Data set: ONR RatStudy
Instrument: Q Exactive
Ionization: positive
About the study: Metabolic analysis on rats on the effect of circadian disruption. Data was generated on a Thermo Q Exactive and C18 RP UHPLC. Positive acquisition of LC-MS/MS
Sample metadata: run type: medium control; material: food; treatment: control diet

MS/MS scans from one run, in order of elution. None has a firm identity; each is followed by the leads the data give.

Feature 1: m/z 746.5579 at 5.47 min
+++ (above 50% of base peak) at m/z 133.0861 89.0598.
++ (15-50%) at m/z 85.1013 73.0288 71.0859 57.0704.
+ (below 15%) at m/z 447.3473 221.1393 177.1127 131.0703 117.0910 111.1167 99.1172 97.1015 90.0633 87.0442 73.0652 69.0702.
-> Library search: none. No formula scored well. Low-mass fragments fit 89.0598 C4H9O2+, 87.0442 C4H7O2+, 85.1013 C6H13+, 73.0652 C4H9O+, 73.0288 C3H5O2+, 71.0859 C5H11+, 57.0704 C4H9+.

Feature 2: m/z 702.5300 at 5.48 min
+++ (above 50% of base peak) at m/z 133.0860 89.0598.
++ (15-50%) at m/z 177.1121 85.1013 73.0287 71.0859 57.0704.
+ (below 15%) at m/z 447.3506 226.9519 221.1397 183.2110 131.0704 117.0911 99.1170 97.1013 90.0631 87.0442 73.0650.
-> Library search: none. No formula scored well. Low-mass fragments fit 89.0598 C4H9O2+, 87.0442 C4H7O2+, 85.1013 C6H13+, 73.0650 C4H9O+, 73.0287 C3H5O2+, 71.0859 C5H11+, 57.0704 C4H9+.

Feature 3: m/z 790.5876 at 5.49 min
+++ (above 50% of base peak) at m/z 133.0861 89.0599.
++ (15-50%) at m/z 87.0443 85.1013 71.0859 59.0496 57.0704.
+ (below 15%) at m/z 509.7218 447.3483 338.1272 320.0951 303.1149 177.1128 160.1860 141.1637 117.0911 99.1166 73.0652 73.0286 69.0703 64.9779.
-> Ion C39H84NO14+, likely [M+NH4]+ of C39H80O14; structure open. Likely class: Organooxygen compounds.
Chance of each structure for C39H80O14 [M+NH4]+: 26% CCCCCCCCCCCCCOCCOCCOCCOCCOCCOCCOCCOCCOCCOCCOCCOCCOCCO; 5% CC(C)CCCCCCCCCCOCCOCCOCCOCCOCCOCCOCCOCCOCCOCCOCCOCCOCCO; 69% none of these
Peak assignments: 57.0704 = C4H9+; 59.0496 = C3H7O+; 71.0859 = C5H11+; 73.0286 = C3H5O2+; 85.1013 = C6H13+; 87.0443 = C4H7O2+; 89.0599 = C4H9O2+; 117.0911 = C6H13O2+; 133.0861 = C6H13O3+; 177.1128 = C8H17O4+

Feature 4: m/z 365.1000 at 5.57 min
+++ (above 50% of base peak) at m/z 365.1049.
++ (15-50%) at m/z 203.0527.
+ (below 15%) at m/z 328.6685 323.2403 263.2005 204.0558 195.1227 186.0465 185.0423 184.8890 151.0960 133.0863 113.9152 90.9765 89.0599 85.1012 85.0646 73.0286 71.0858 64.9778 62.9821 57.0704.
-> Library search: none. Formula candidates: C19H18NaO6+, score 0.20. Low-mass fragments fit 133.0863 C6H13O3+, 89.0599 C4H9O2+, 85.1012 C6H13+, 73.0286 C3H5O2+, 71.0858 C5H11+, 57.0704 C4H9+.

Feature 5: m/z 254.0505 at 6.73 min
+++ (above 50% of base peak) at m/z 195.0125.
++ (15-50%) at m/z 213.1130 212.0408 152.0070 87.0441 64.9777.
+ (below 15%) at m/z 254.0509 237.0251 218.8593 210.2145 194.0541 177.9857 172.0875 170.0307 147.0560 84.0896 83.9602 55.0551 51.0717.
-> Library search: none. Formula candidates: C8H11ClF2N3O2+, score 0.72. The first would be C8H10ClF2N3O2 as [M+H]+. Under C8H11ClF2N3O2+: assigned ions: 237.0251 C8H8ClF2N2O2+, 212.0408 C6H9ClF2N3O+, 195.0125 C6H6ClF2N2O+, 177.9857 C6H3ClF2NO+, 172.0875 C7H11FN3O+, 152.0070 C5H5ClF2N+, 147.0560 C5H8FN2O2+, 87.0441 C4H7O2+, 55.0551 C4H7+. Mass differences fit C2H2O to 212.0408.

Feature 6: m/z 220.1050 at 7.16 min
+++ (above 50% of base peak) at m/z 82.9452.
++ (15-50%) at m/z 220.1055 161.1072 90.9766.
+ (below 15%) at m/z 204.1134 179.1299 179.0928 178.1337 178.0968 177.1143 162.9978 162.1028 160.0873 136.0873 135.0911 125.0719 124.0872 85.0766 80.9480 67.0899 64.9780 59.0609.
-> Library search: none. No formula scored well. Low-mass fragments fit 135.0911 C8H11N2+, 125.0719 C6H9N2O+, 85.0766 C4H9N2+, 59.0609 C2H7N2+.

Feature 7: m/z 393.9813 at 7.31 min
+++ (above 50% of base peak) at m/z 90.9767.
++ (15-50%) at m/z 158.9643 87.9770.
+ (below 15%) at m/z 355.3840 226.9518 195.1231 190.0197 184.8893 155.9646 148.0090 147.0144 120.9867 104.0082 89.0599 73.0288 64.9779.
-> Likely inorganic or metal-containing ion.

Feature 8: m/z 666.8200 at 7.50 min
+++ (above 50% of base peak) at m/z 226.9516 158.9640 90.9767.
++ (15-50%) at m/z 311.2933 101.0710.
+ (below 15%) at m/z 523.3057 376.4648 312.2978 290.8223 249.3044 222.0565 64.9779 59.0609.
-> Likely inorganic or metal-containing ion.

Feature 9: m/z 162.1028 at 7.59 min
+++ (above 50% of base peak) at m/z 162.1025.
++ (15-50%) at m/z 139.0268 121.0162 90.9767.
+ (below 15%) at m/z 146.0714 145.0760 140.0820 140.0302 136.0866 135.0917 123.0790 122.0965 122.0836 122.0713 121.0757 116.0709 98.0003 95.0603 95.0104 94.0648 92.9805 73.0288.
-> Ion formula C9H12N3+; adduct and structure open. This scan alone may not settle the call.

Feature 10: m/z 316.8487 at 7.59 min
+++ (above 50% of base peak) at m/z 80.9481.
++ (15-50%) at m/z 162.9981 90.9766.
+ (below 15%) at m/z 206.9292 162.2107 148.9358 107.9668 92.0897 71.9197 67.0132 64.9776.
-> Likely inorganic or metal-containing ion.

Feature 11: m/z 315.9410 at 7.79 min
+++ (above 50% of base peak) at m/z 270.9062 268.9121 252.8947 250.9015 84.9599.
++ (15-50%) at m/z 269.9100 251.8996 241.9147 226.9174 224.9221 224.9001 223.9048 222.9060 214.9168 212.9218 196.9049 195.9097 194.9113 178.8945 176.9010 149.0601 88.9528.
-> Likely inorganic or metal-containing ion.

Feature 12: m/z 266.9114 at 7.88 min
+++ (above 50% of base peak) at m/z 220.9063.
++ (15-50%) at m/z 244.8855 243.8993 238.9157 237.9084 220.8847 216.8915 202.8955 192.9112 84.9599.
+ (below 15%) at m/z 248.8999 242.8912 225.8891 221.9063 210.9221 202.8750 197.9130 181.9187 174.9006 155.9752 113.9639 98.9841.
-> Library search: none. No formula scored well. Mass differences fit CO to 238.9157, CH2O2 to 220.9063, CH2O2 + H2O to 202.8955, C2H2O3 to 192.9112.
